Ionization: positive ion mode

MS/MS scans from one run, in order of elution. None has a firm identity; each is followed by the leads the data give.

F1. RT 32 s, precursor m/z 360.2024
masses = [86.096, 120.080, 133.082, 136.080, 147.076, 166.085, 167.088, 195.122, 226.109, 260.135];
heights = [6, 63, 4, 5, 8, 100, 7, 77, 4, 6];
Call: Candidate ion formulas, none certain: C17H30NO7+, score 0.52. If C17H30NO7+: fragments: 195.122 C8H19O5+, 166.085 C9H12NO2+. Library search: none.

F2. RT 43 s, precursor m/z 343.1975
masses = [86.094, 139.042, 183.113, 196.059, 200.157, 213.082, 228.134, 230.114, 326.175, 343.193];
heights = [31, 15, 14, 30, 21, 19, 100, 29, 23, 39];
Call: No formula scored well. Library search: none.

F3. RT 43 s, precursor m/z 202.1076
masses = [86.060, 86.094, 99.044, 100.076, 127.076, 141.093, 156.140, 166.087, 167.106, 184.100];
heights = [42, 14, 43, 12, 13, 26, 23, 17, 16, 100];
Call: Ion formula probably C9H16NO4+.

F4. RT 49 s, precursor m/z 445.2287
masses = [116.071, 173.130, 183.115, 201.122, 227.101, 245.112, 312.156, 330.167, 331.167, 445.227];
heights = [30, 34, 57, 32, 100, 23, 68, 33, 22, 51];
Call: Ion formula probably C19H33N4O8+.

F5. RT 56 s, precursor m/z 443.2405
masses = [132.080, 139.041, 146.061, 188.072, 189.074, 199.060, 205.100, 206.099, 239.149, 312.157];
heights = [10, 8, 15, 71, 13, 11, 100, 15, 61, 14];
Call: Low-mass fragments fit 132.080 C9H10N+. No formula scored well. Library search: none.

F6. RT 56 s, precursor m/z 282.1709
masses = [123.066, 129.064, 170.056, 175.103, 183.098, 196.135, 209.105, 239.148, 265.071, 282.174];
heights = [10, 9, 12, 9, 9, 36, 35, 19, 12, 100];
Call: No formula scored well. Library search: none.

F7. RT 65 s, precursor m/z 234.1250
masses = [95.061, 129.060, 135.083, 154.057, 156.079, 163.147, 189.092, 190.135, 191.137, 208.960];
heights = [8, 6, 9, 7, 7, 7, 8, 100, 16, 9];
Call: Precursor loses CO2 to 190.135. No formula scored well. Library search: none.

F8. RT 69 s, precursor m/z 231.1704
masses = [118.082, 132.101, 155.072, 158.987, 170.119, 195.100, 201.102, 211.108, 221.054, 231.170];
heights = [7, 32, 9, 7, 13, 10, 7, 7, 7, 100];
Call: Ion formula probably C11H23N2O3+.

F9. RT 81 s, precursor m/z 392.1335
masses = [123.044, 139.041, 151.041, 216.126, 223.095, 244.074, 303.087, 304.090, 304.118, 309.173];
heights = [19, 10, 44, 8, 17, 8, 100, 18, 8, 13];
label = ["C7H7O2+", "", "", "", "", "", "C16H15O6+ (loss of C3H7NO2)", "", "C16H18NO5+ (loss of C3H4O3)", ""]
Call: Ion formula probably C19H22NO8+. Confidence 0.59.

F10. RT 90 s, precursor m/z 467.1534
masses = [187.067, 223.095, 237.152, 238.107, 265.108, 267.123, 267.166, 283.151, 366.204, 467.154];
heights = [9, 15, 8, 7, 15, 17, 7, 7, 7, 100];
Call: No formula scored well. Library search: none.

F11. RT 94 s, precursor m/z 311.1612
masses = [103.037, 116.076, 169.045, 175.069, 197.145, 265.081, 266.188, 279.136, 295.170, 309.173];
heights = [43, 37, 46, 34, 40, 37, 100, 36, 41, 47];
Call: Precursor loses CH4O to 279.136. No formula scored well. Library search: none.

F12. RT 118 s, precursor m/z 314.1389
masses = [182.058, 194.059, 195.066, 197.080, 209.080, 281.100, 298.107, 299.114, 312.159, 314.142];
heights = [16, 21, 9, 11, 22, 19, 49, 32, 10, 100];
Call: Candidate ion formulas, none certain: C18H20NO4+, score 0.80. If C18H20NO4+: fragment formulas: 298.107 C17H16NO4+, 209.080 C11H13O4+, 197.080 C10H13O4+, 195.066 C10H11O4+. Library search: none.

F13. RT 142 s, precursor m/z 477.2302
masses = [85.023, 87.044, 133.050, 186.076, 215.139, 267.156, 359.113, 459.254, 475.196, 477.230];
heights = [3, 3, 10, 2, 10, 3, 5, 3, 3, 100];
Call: Low-mass fragments fit 87.044 C4H7O2+. No formula scored well. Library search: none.

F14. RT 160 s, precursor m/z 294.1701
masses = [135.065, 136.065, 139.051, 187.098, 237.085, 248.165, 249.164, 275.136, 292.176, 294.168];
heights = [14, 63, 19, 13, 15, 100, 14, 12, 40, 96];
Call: Ion formula probably C16H24NO4+.

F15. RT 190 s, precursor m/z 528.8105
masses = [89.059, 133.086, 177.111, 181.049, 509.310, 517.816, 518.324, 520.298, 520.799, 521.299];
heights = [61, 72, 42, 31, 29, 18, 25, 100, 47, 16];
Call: Low-mass fragments fit 133.086 C6H13O3+, 89.059 C4H9O2+. No formula scored well. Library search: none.

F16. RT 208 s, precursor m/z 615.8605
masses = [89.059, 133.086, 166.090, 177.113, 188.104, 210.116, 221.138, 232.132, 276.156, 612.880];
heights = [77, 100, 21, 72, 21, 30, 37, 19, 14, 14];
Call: Low-mass fragments fit 133.086 C6H13O3+. No formula scored well. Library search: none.

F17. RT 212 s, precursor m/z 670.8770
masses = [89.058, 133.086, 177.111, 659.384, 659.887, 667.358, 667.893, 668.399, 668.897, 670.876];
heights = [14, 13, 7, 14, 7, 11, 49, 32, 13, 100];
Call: Low-mass fragments fit 133.086 C6H13O3+. No formula scored well. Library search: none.

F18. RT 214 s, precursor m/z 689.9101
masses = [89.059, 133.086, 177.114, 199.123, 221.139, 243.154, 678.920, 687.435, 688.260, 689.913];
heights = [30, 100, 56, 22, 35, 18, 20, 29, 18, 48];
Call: Low-mass fragments fit 133.086 C6H13O3+, 89.059 C4H9O2+. No formula scored well. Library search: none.

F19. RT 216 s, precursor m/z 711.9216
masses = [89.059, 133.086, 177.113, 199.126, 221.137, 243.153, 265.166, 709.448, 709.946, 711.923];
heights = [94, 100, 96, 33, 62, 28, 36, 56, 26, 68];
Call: Low-mass fragments fit 133.086 C6H13O3+, 89.059 C4H9O2+. No formula scored well. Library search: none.

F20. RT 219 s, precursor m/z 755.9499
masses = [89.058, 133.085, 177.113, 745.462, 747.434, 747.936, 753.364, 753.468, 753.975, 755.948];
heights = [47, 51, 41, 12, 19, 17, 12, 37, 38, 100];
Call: No formula scored well. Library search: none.

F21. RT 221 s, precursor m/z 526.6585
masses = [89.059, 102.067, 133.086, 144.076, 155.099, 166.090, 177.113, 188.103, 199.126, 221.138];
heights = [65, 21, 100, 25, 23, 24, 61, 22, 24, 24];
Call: Low-mass fragments fit 144.076 C5H10N3O2+, 133.086 C6H13O3+, 89.059 C4H9O2+. No formula scored well. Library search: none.

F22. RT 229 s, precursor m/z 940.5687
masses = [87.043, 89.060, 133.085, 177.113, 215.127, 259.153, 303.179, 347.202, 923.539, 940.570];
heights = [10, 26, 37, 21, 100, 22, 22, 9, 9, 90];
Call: Low-mass fragments fit 89.060 C4H9O2+, 87.043 C4H7O2+. No formula scored well. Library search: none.

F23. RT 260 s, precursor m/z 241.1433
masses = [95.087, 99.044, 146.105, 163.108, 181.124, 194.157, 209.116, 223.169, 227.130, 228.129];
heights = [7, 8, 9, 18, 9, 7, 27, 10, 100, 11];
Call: Ion formula probably C13H21O4+.

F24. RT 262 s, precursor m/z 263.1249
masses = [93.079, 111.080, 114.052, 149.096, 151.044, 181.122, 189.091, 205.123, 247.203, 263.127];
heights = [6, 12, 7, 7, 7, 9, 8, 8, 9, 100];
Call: Low-mass fragments fit 149.096 C10H13O+, 111.080 C7H11O+. No formula scored well. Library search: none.

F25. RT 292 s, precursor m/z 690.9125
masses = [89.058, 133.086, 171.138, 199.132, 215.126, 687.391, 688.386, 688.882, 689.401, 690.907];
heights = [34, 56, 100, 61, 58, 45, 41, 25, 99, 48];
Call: Low-mass fragments fit 171.138 C10H19O2+, 133.086 C6H13O3+. No formula scored well. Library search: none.

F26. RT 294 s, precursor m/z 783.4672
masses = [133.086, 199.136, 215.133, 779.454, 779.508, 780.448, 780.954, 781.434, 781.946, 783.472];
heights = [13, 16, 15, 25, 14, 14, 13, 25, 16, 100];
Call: Low-mass fragments fit 133.086 C6H13O3+. No formula scored well. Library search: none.

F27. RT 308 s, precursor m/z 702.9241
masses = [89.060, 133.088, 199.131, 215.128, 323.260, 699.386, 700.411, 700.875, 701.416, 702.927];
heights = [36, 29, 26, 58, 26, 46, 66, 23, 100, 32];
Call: Low-mass fragments fit 89.060 C4H9O2+. No formula scored well. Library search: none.

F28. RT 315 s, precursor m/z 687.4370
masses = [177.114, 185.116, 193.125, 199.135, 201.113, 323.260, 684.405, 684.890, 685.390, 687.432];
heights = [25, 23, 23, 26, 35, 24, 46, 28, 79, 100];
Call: No formula scored well. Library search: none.

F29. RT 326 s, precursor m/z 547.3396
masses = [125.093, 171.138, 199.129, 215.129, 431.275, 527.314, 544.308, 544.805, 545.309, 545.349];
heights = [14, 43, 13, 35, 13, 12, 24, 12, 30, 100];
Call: Low-mass fragments fit 171.138 C10H19O2+. No formula scored well. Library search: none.

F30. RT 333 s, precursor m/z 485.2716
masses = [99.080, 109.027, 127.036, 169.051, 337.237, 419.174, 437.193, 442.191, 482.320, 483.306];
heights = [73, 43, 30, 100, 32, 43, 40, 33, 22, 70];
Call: Low-mass fragments fit 99.080 C6H11O+. No formula scored well. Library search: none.

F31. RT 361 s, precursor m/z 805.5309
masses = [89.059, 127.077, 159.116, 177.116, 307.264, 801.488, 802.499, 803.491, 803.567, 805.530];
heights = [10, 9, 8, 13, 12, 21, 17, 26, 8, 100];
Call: Low-mass fragments fit 159.116 C12H15+, 89.059 C4H9O2+. No formula scored well. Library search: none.

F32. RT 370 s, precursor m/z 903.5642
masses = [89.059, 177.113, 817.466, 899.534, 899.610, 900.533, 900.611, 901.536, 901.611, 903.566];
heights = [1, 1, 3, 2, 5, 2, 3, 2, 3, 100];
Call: Low-mass fragments fit 89.059 C4H9O2+. No formula scored well. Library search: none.

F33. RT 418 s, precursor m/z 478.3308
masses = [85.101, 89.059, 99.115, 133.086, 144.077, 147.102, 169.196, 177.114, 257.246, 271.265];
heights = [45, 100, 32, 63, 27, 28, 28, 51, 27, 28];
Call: Low-mass fragments fit 147.102 C7H15O3+, 144.077 C5H10N3O2+, 133.086 C6H13O3+, 85.101 C6H13+. No formula scored well. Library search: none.

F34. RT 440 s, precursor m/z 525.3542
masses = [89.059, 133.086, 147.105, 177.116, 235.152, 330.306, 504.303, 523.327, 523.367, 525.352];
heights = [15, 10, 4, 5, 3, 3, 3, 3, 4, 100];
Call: Low-mass fragments fit 133.086 C6H13O3+, 89.059 C4H9O2+. No formula scored well. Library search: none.
